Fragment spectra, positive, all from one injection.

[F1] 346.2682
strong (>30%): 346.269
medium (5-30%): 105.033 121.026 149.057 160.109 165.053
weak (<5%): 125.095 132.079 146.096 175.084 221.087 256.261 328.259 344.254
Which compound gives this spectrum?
Precursor loses H2O to 328.259. No formula scored well. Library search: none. Retention time: 5.2 min.

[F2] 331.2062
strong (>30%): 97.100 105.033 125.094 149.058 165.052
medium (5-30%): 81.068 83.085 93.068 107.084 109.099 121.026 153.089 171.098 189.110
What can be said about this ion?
Small ions: 97.100 C7H13+, 83.085 C6H11+. No formula scored well. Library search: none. Retention time: 5.2 min.

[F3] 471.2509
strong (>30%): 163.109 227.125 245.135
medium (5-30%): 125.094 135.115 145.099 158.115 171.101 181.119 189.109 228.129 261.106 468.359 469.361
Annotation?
Tentative composition C26H40KO5+. This ion alone may not settle the call. Some main peaks are unassigned, so the spectrum may be mixed. Retention time: 5.3 min.

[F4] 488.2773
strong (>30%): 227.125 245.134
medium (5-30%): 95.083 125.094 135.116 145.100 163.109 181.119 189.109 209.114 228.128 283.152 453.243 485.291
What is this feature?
Tentative composition C26H43KNO5+. This ion alone may not settle the call. Some main peaks are unassigned, so the spectrum may be mixed. Retention time: 5.3 min.

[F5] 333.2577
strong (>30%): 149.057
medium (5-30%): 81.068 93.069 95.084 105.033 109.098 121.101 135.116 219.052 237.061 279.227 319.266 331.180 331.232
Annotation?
Precursor loses 3 H2O to 279.227. No formula scored well. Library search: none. Retention time: 5.4 min.

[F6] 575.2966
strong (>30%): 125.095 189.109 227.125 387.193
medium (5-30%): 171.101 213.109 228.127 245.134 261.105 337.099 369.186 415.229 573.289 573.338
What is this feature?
No formula scored well. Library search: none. Retention time: 5.4 min.

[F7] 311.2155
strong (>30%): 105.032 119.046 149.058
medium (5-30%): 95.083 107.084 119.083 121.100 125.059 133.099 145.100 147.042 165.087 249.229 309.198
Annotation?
No formula scored well. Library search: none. Retention time: 5.4 min.

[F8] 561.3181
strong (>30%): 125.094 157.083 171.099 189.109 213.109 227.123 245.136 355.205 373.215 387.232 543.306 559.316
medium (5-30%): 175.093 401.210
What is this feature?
Precursor loses H2O to 543.306. No formula scored well. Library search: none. Retention time: 5.5 min.

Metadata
Organism or sample type: Homo sapiens
Mass spectrometer: impact
This injection: material: feces; clinical group: healthy; method: C18 reverse phase, positive ESI, Bruker Maxis Impact; extract: methanol-water (1:1)
Study: SEED Grants - - Fecal
Tags: GNPS, SEED Grants, Metabolomics, Fecal
